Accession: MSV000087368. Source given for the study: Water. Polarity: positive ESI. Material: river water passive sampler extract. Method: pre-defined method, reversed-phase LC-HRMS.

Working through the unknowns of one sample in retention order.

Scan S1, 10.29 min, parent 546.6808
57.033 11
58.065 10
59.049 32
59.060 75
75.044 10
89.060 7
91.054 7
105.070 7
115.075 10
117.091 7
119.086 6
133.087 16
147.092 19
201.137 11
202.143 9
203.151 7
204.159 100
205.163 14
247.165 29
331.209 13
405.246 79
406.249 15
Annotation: Fragments with one fitting formula: 147.092 C9H11N2+, 119.086 C9H11+, 117.091 C6H13O2+, 115.075 C6H11O2+, 105.070 C8H9+, 91.054 C7H7+, 89.060 C4H9O2+, 75.044 C3H7O2+, 59.060 C2H7N2+, 59.049 C3H7O+, 58.065 C3H8N+, 57.033 C3H5O+.

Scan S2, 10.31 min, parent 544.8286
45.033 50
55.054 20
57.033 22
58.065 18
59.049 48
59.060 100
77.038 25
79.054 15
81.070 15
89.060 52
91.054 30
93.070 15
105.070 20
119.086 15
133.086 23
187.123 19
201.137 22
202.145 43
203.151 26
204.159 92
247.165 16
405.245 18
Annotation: Fragments with one fitting formula: 119.086 C9H11+, 105.070 C8H9+, 93.070 C7H9+, 91.054 C7H7+, 89.060 C4H9O2+, 81.070 C6H9+, 79.054 C6H7+, 77.038 C6H5+, 59.060 C2H7N2+, 59.049 C3H7O+, 58.065 C3H8N+, 57.033 C3H5O+, 55.054 C4H7+, 45.033 C2H5O+. Often a marker: 91.054 (benzyl or tropylium), 89.060 (polyethylene glycol unit); isomers are possible.

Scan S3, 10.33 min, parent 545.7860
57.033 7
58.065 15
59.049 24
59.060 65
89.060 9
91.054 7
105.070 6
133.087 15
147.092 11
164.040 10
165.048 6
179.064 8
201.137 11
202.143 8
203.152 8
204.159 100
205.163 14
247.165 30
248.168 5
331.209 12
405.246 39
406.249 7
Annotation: Fragments with one fitting formula: 147.092 C9H11N2+, 105.070 C8H9+, 91.054 C7H7+, 89.060 C4H9O2+, 59.060 C2H7N2+, 59.049 C3H7O+, 58.065 C3H8N+, 57.033 C3H5O+.
